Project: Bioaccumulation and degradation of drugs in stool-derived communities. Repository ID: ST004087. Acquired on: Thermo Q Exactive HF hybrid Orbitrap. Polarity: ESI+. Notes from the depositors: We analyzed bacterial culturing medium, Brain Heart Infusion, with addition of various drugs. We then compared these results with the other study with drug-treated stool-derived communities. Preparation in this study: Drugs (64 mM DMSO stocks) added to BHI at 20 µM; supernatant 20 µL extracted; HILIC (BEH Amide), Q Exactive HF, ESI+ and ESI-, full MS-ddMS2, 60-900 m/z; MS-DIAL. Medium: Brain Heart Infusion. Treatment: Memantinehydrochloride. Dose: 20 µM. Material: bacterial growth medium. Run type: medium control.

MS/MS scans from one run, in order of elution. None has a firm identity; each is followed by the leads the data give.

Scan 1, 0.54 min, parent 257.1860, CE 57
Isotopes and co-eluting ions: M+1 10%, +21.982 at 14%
strong (>30%): 86.0969 [C5H12N+] 98.0969 [C6H12N+] 144.1020 [C7H14NO2+] 145.0179 158.1177 [C8H16NO2+ (loss of C5H9NO)]
medium (5-30%): 55.0549 [C4H7+] 56.0501 [C3H6N+] 57.0704 [C4H9+] 59.9908 69.0705 [C5H9+] 72.0813 [C4H10N+] 84.9860 85.9702 86.0353 102.0124 102.9965 112.1123 [C7H14N+] 257.1862 [C13H25N2O3+ (precursor)]
weak (<5%): 69.0089 [C2HN2O+] 70.0656 [C4H8N+] 71.0861 72.9376 79.0216 102.0552 [C4H8NO2+] 178.9458 196.9571
ID: Ion formula probably C13H25N2O3+.

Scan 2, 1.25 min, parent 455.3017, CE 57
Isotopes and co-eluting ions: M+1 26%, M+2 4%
strong (>30%): 107.0858 [C8H11+] 163.1481 [C12H19+] 180.1747 [C12H22N+]
medium (5-30%): 91.0546 [C7H7+] 93.0703 [C7H9+]
weak (<5%): 79.0547 105.0704 [C8H9+]
ID: Ion formula probably C26H39N4O3+.
Ranked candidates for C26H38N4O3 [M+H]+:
CC(C)C(=O)N1CCN(c2ccc([N+](=O)[O-])c(NC(C)C34CC5CC(CC(C5)C3)C4)c2)CC1 (0.14)
something else (0.86)

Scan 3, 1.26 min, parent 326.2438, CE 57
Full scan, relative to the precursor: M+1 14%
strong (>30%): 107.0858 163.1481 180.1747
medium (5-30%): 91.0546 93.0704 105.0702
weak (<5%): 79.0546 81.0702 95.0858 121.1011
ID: Ranked ion formulas (unconfirmed): C17H32N3O3+ (score 0.74, explains 84%). The first would be C17H31N3O3 as [M+H]+. Under C17H32N3O3+: main product ions: 180.1747 C12H22N+, 163.1481 C12H19+, 107.0858 C8H11+, 105.0702 C8H9+, 95.0858 C7H11+, 93.0704 C7H9+, 91.0546 C7H7+, 79.0546 C6H7+.

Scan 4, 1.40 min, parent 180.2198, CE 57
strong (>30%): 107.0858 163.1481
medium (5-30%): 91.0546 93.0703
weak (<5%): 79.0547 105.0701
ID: No annotation. The spectrum may be mixed.

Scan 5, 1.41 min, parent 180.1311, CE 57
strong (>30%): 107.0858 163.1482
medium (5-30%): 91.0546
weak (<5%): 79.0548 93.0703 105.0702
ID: Not annotated. The spectrum may be mixed.

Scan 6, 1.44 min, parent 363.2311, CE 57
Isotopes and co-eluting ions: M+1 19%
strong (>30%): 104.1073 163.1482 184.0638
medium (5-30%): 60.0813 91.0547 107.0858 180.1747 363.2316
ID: Small ions: 163.1482 C12H19+, 107.0858 C8H11+, 104.1073 C5H14NO+, 91.0547 C7H7+, 60.0813 C3H10N+. Commonly read as 104.1073 (choline), though other structures fit. Ranked ion formulas (unconfirmed): C17H35N2O4S+ (score 0.47, explains 92%).

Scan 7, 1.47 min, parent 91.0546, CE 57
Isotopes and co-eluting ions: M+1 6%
strong (>30%): 91.0546 [C7H7+ (precursor)]
medium (5-30%): 65.0391 [C5H5+ (loss of C2H2)]
weak (<5%): 62.1411 62.8043 69.7263
ID: Ion formula C7H7+; adduct and structure open. Possibly formed in the source.

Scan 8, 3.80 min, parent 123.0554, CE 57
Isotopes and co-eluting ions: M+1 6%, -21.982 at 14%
strong (>30%): 80.0499 [C5H6N+ (loss of HNCO)] 123.0555 [C6H7N2O+ (precursor)]
medium (5-30%): 50.6790 57.5264 69.5983 96.0449 [C5H6NO+ (loss of HCN)] 96.7131 109.6977 118.4502
ID: Likely Nicotinamide, NC(=O)c1cccnc1 (C6H6N2O, [M+H]+). Class: Pyridines and derivatives.
Ranked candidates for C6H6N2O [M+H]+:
Nicotinamide, NC(=O)c1cccnc1 (0.88)
Isonicotinamide, NC(=O)c1ccncc1 (0.08)
something else (0.04)
